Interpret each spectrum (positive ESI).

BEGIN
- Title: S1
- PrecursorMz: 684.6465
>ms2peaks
95.084 0.06
132.099 0.06
184.065 0.06
197.085 0.07
225.073 0.16
251.207 0.06
252.262 0.08
264.267 0.49
265.252 0.19 C18H33O+
270.278 0.08 C17H36NO+
282.278 1.00 C18H36NO+
283.285 0.09
300.290 0.52 C18H38NO2+
306.240 0.06
309.206 0.07
318.299 0.09 C18H40NO3+
352.246 0.12
384.384 0.07 C24H50NO2+
648.626 0.09 C42H82NO3+ (2 H2O lost)
649.626 0.08
666.635 0.25
667.648 0.13
END
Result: A weak lead: Cer 42:0;O4, C42H85NO5, [M+H]+. Estimated probability 0.51. RT = 9.4 min

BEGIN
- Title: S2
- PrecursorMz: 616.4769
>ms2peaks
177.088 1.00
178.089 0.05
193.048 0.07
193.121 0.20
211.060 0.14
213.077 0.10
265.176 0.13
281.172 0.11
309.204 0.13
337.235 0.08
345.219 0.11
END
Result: Likely siloxane background ion. This scan alone may not settle the call. Estimated probability 0.93. RT = 8.7 min

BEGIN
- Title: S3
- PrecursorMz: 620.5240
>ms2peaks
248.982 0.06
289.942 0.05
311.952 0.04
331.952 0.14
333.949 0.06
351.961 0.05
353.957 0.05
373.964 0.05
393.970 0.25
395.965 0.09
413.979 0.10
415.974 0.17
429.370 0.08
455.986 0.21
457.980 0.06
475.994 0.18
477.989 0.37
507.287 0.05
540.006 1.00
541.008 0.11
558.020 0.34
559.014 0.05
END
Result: Best ion formula, uncertain: C38H70NO5+. Much of the strong signal is not assigned to this ion. RT = 9.0 min

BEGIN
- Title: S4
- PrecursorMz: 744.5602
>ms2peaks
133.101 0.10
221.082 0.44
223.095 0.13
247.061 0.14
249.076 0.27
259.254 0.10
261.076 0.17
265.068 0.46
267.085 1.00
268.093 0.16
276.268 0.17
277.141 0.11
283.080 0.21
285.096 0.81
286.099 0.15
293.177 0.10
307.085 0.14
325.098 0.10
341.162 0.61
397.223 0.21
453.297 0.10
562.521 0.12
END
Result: Small ions: 133.101 C10H13+. RT = 9.1 min

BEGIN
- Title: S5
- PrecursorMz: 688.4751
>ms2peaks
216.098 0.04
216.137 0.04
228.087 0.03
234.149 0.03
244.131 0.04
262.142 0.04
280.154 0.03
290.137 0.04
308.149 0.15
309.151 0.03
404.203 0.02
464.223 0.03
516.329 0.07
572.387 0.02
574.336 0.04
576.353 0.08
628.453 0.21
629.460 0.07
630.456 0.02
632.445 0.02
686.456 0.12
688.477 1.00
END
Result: Mass differences fit C2H4O2 to 628.453. Candidate ion formulas, none certain: C33H71NO11P+ (89% of fragment height); C38H67NNaO8+ (93% of fragment height). RT = 8.8 min

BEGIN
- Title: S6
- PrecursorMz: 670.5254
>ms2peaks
121.062 0.09
149.059 0.14 C9H9O2+
175.146 0.19
181.049 0.20 C9H9O4+
185.078 0.15
193.045 0.18
195.063 0.12
209.076 0.15
210.082 0.22
211.058 0.55
213.075 1.00 C10H13O5+
214.077 0.12
229.071 0.69 C10H13O6+
230.075 0.10
235.060 0.10 C12H11O5+
253.071 0.57 C12H13O6+
276.196 0.09 C17H26NO2+
295.110 0.11
299.064 0.13
307.185 0.09
309.134 0.10 C16H21O6+
323.176 0.10
END
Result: Best ion formula, uncertain: C38H72NO8+. This scan alone may not settle the call. Estimated probability 0.73. RT = 9.3 min.
Structure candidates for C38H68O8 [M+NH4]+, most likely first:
  CCCCCCCCCCCCC(O)C1CCC(C(O)CCCC2OC(C)(C)OC2CCCCCC(O)CC2=CC(C)OC2=O)O1 13%
  CCCCCCCCCCCCC(O)C1CCC(C(O)CCC2CC(CCCCCC(O)CC3=CC(C)OC3=O)OC(C)(C)O2)O1 8%
  CCCCCCCCCCCCC1OC(C)(C)OC1CCC(O)C1CCC(CC(O)CCCCCC(O)CC2=CC(C)OC2=O)O1 6%
  CCCCCCCCCCCCC(O)C1CCC(C(O)CCC(O)C2CCC(CCCCCCC(O)CC3=CC(C)OC3=O)O2)O1 4%
  not listed 69%

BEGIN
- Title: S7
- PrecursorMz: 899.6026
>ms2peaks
219.173 1.00 C15H23O+
220.177 0.20
791.580 0.09 C50H79O7+ (C6H4O2 lost)
792.581 0.05
899.600 0.58 C56H83O9+ (precursor)
END
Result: Best ion formula, uncertain: C56H83O9+. This ion alone may not settle the call. Estimated probability 0.71. RT = 8.7 min

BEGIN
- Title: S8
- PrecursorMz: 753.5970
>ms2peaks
169.051 0.12 C11H7NO+•
237.078 0.15 C15H11NO2+•
244.132 0.28
246.148 0.41 C15H20NO2+
266.140 0.09 C14H20NO4+
276.270 0.15 C19H34N+
290.138 0.48 C16H20NO4+
292.153 0.15 C16H22NO4+
294.128 0.16
308.154 0.15
316.115 0.14 C14H20O8+•
318.132 0.26 C17H20NO5+
334.127 0.18 C17H20NO6+
336.145 1.00 C17H22NO6+
337.146 0.23
354.151 0.16
368.206 0.19 C19H30NO6+
390.191 0.13 C21H28NO6+
392.204 0.21
393.216 0.11
424.268 0.23 C23H38NO6+
498.347 0.10
END
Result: Probably HexCer 37:4;O2, C43H77NO8, as [M+NH4]+. This scan alone may not settle the call. Estimated probability 0.73. RT = 9.2 min

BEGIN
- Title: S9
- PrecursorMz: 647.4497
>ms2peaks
165.062 0.08
175.037 0.05 C8H8NaO3+
193.046 0.07
195.063 0.08 C8H12NaO4+
211.060 0.35 C10H11O5+
212.062 0.08
213.076 0.18 C10H13O5+
229.068 0.07 C8H14NaO6+
301.182 0.04
350.159 0.05
363.179 0.16 C18H28NaO6+
423.199 0.06 C20H32NaO8+
474.297 0.09 C26H43NaO6+•
475.306 0.19
476.300 0.05
535.323 0.32 C28H48NaO8+ (C8H16 lost)
536.328 0.15
537.333 0.09
587.426 0.27 C34H60NaO6+ (C2H4O2 lost)
588.446 0.07
645.520 0.04
647.451 1.00 C36H64NaO8+ (precursor)
END
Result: C36H64NaO8+; most likely C36H64O8 as [M+Na]+. No structure assigned. This scan alone may not settle the call. Estimated probability 0.80. RT = 9.4 min

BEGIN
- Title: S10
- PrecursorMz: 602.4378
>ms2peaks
151.076 0.04 C9H11O2+
177.089 0.86 C9H14NaO2+
178.092 0.12
189.168 0.04
193.119 0.43 C10H18NaO2+
194.125 0.07
209.082 0.05
221.110 0.04
255.088 0.08
277.138 0.04
306.133 0.04
309.204 0.17
323.214 0.06
337.235 0.09 C18H34NaO4+
338.236 0.04
378.186 0.11
488.298 0.14 C26H43NNaO6+ (C8H18 lost)
490.312 0.37 C26H45NNaO6+ (C8H16 lost)
491.317 0.06
492.322 0.07
600.425 0.36
602.441 1.00 C34H61NNaO6+ (precursor)
END
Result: Best ion formula, uncertain: C34H61NNaO6+. This scan alone may not settle the call. Estimated probability 0.82. RT = 8.9 min

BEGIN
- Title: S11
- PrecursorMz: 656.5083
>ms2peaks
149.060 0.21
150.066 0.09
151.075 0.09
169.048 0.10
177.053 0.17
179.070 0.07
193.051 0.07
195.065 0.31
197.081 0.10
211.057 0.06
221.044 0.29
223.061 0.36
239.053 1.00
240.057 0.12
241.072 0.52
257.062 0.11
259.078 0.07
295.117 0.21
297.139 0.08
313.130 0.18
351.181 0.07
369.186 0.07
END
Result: Best ion formula, uncertain: C37H70NO8+. RT = 9.1 min

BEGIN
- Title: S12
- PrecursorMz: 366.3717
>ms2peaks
95.085 0.38 C7H11+
97.065 0.37 C6H9O+
97.103 0.25
107.086 0.75 C8H11+
109.101 0.29 C8H13+
111.079 0.58
111.117 0.34 C8H15+
114.091 0.63 C6H12NO+
121.101 0.66 C9H13+
123.116 0.29 C9H15+
125.096 0.31 C8H13O+
135.116 1.00 C10H15+
137.130 0.24
139.109 0.27
149.134 0.68
153.128 0.23 C10H17O+
156.138 0.39 C9H18NO+
177.162 0.36
191.181 0.24
331.336 0.62 C24H43+ (H2O + NH3 lost)
349.345 0.39 C24H45O+ (NH3 lost)
366.375 0.86 C24H48NO+ (precursor)
END
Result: A weak lead: FA 24:1 amide, C24H47NO, [M+H]+. Estimated probability 0.52. RT = 8.9 min

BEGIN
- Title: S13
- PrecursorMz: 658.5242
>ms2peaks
141.055 0.07 C7H9O3+
149.058 0.15
151.074 0.11
167.068 0.07
169.048 0.26
169.084 0.07
177.053 0.09
179.036 0.05
179.070 0.10 C10H11O3+
195.064 0.39 C10H11O4+
197.079 0.28
213.075 0.08 C10H13O5+
221.044 0.40 C11H9O5+
223.060 0.22 C11H11O5+
224.066 0.07
239.057 0.40
241.070 1.00 C11H13O6+
242.073 0.06
257.062 0.05
297.131 0.15
298.137 0.07
313.132 0.06
END
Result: Best ion formula, uncertain: C37H72NO8+. Estimated probability 0.55. RT = 9.1 min

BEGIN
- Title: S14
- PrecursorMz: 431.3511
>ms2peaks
137.060 0.12 C8H9O2+
151.075 0.44 C9H11O2+
161.058 0.04
165.054 0.16 C9H9O3+
165.091 0.15 C10H13O2+
167.070 1.00 C9H11O3+
168.074 0.11
175.074 0.11 C11H11O2+
177.091 0.08 C11H13O2+
179.070 0.13 C10H11O3+
179.105 0.08
181.085 0.05 C10H13O3+
189.090 0.12
191.107 0.05 C12H15O2+
192.078 0.04
193.086 0.22 C11H13O3+
203.106 0.14 C13H15O2+
207.101 0.13 C12H15O3+
217.124 0.07
221.117 0.09 C13H17O3+
235.134 0.04
431.350 0.05 C28H47O3+ (precursor)
END
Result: C28H47O3+; most likely C28H46O3 as [M+H]+. No structure assigned. Estimated probability 0.72. RT = 9.2 min.
Structure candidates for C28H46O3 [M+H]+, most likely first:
  CC1=C(C)C2=C(CCC(C)(CCCC(C)CCCC(C)CCCC(C)C)O2)C(=O)C1=O 11%
  CC(=CCC1=C(O)C(C)=C(C)C(=O)C1=O)CCCC(C)CCCC(C)CCCC(C)C 6%
  Cc1c(O)cc2c(c1C)OC(C)(CCCC(C)CCCC(C)CCCC(C)C)CC2=O 5%
  Cc1c(O)cc2c(c1C=O)OC(C)(CCCC(C)CCCC(C)CCCC(C)C)CC2 3%
  not listed 75%

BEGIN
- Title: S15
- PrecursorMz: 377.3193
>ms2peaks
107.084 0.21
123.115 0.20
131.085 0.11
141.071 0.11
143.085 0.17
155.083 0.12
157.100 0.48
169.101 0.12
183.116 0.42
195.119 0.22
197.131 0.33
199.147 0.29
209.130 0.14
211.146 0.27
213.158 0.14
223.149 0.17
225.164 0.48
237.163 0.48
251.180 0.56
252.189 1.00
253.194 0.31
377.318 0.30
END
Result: Best ion formula, uncertain: C28H41+. This scan alone may not settle the call. RT = 8.9 min

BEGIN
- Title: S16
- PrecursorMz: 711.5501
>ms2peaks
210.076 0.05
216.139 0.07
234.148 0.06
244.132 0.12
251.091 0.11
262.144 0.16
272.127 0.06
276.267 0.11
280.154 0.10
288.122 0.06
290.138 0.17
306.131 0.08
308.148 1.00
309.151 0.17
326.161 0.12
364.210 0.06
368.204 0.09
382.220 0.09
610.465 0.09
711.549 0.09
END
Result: Candidate ion formulas, none certain: C40H75N2O8+ (96% of fragment height). RT = 8.8 min

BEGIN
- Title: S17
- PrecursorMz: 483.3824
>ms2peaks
95.086 0.02 C7H11+
107.086 0.02 C8H11+
109.102 0.03 C8H13+
121.101 0.03 C9H13+
123.117 0.03 C9H15+
133.101 0.03 C10H13+
135.116 0.07 C10H15+
137.132 0.03 C10H17+
149.096 0.08 C10H13O+
149.132 0.03 C11H17+
161.132 0.03 C12H17+
175.147 0.03 C13H19+
177.163 0.06 C13H21+
189.163 0.08 C14H21+
191.179 0.06 C14H23+
215.179 0.04 C16H23+
233.189 0.09 C16H25O+
277.180 0.07 C17H25O3+
287.236 0.14 C20H31O+ (C12H20O2 lost)
288.241 0.03
423.362 0.06 C30H47O+ (C2H4O2 lost)
483.383 1.00 C32H51O3+ (precursor)
END
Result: [M+H]+ of C32H50O3; a weak lead is CC(=O)OC1CCC2(C)C(CCC3(C)C2C(=O)C=C2C4C(C)C(C)CCC4(C)CCC23C)C1(C)C or something close to it. Likely class: Prenol lipids. Estimated probability 0.51. RT = 8.8 min.
Structure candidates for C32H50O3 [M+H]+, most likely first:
  CC(=O)OC1CCC2(C)C(CCC3(C)C2C(=O)C=C2C4C(C)C(C)CCC4(C)CCC23C)C1(C)C 17%
  CC(=O)OC1CCC2(C)C(CCC3(C)C2C(=O)C=C2C4CC(C)(C)CCC4(C)CCC23C)C1(C)C 9%
  CC(=O)OC1CCC2(C)C3=CC(=O)C4C5CC(C)(C)CCC5(C)CCC4(C)C3(C)CCC2C1(C)C 4%
  CC(=O)OC1CCC2(C)C(CCC3(C)C2C(=O)C=C2C4C(C(C)C)CCC4(C)CCC23C)C1(C)C 4%
  not listed 66%

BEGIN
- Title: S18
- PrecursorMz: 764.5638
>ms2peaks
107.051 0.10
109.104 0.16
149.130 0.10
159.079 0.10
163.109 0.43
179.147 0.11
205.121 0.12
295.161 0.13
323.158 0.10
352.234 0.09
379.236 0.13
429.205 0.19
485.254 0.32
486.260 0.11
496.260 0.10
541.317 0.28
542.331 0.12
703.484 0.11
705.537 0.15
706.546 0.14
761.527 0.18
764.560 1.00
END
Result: Best ion formula, uncertain: C42H79NNaO9+. This ion alone may not settle the call. RT = 9.0 min

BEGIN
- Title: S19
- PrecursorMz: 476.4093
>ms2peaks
151.076 0.26 C9H11O2+
165.055 0.18 C9H9O3+
165.090 0.12 C10H13O2+
167.070 1.00 C9H11O3+
168.073 0.09
175.075 0.04 C11H11O2+
177.090 0.08 C11H13O2+
179.070 0.17 C10H11O3+
179.104 0.07
181.086 0.08 C10H13O3+
189.090 0.11 C12H13O2+
191.107 0.05 C12H15O2+
193.085 0.17
203.105 0.10
207.101 0.28 C12H15O3+
217.122 0.10 C14H17O2+
221.117 0.13 C13H17O3+
235.132 0.05 C14H19O3+
305.212 0.05 C19H29O3+ (C11H25N lost)
413.339 0.05 C28H45O2+ (C2H9NO lost)
431.350 0.38 C28H47O3+ (C2H7N lost)
432.354 0.10
END
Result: Best ion formula, uncertain: C30H54NO3+. This scan alone may not settle the call. Estimated probability 0.81. RT = 9.2 min

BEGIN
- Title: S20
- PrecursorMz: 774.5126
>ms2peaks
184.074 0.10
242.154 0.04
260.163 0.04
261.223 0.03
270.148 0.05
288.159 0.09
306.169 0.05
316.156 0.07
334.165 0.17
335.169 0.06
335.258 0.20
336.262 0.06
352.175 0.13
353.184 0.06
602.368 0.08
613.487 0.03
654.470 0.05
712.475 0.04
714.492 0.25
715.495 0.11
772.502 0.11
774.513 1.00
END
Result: Mass differences fit C2H4O2 to 714.492. RT = 8.7 min

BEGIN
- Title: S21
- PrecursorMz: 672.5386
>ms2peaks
139.075 0.06 C8H11O2+
181.050 0.07 C9H9O4+
185.080 0.06 C9H13O4+
193.048 0.13
195.065 0.08 C10H11O4+
211.060 0.06 C10H11O5+
213.076 1.00 C10H13O5+
214.079 0.09
229.068 0.04
253.070 0.11 C12H13O6+
254.076 0.06
END
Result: Best ion formula, uncertain: C38H74NO8+. Estimated probability 0.72. RT = 9.3 min

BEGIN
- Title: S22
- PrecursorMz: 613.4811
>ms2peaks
109.101 0.46 C8H13+
133.102 0.37 C10H13+
135.117 0.26 C10H15+
147.117 0.27 C11H15+
149.133 0.43 C11H17+
159.117 0.23 C12H15+
163.148 0.20 C12H19+
173.133 0.33 C13H17+
175.147 0.25 C13H19+
195.064 0.20 C10H11O4+
211.061 0.29 C10H11O5+
215.176 0.21
259.203 0.38
261.222 0.48 C18H29O+
301.253 0.21 C21H33O+
335.259 0.36 C21H35O3+
336.265 0.23 C21H36O3+•
345.217 0.38
423.360 0.98 C30H47O+ (C9H18O4 lost)
424.365 0.55
595.469 0.22 C39H63O4+ (H2O lost)
613.480 1.00 C39H65O5+ (precursor)
END
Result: Best ion formula, uncertain: C39H65O5+. RT = 8.8 min

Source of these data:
Organism or sample type: Atta texana
Mass spectrometer: maXis
Setting: fungus garden layer D
Method: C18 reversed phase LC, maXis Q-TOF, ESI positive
Material: fungus garden
Extract: dichloromethane-methanol (2:1)
Study: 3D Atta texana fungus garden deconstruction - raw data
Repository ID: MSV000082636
